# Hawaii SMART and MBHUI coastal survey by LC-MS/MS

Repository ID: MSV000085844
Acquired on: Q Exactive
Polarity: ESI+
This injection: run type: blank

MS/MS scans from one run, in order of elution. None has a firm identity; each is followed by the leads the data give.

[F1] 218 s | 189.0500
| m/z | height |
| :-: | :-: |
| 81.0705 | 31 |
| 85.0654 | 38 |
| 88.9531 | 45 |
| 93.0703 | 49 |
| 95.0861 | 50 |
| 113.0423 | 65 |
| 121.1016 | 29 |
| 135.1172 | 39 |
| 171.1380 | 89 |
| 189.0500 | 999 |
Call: No confident match or formula.

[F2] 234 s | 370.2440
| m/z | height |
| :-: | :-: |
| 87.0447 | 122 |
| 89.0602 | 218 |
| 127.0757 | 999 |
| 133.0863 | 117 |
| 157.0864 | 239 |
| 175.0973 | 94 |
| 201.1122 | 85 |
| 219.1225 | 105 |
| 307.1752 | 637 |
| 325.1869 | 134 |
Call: C16H36NO8+; most likely C16H32O8 as [M+NH4]+. No structure assigned. Estimated probability 0.83.
Fragment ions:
- 87.0447 C4H7O2+
- 89.0602 C4H9O2+
- 127.0757 C7H11O2+
- 133.0863 C6H13O3+
- 157.0864 C8H13O3+
- 175.0973 C8H15O4+
- 201.1122 C10H17O4+
- 307.1752 C14H27O7+
- 325.1869 C14H29O8+

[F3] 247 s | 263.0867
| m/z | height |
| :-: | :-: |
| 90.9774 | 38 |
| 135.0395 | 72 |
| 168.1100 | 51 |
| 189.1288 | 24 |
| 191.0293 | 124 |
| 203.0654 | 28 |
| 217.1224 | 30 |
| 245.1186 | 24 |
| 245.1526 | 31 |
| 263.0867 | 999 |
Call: Losses from the precursor: C2H4O2 to 203.0654.

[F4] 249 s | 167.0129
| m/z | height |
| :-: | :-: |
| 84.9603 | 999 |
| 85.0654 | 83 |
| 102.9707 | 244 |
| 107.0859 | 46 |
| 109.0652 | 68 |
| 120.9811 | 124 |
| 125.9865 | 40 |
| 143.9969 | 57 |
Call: Reads as inorganic or metal-containing ion. Estimated probability 0.80.

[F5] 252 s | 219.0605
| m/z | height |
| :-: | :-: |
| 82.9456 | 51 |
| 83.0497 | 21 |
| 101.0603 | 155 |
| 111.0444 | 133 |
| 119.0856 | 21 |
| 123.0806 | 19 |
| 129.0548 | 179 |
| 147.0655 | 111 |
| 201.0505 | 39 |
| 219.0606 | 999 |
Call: Losses from the precursor: H2O to 201.0505. Formula candidates: C7H11N2O6+ 0.82. If right, neutral C7H10N2O6, [M+H]+. Under C7H11N2O6+: fragment formulas: 201.0505 C7H9N2O5+, 147.0655 C6H11O4+, 129.0548 C6H9O3+, 111.0444 C6H7O2+, 101.0603 C5H9O2+, 83.0497 C5H7O+.

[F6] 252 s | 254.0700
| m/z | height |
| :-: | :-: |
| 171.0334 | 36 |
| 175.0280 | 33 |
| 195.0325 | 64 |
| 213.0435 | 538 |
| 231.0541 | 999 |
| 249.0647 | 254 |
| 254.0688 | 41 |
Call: Reads as metal adduct ion. Estimated probability 0.73.

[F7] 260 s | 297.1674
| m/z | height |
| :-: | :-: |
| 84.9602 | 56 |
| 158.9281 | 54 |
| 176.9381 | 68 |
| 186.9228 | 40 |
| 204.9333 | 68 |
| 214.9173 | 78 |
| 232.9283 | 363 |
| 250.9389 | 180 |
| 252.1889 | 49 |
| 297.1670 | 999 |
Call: Reads as inorganic or metal-containing ion. Estimated probability 0.80.

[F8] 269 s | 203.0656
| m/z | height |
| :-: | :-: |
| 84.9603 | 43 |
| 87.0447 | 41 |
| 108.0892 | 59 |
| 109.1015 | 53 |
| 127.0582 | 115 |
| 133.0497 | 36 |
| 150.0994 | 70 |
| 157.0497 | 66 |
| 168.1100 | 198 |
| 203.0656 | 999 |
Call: Small ions: 87.0447 C4H7O2+.
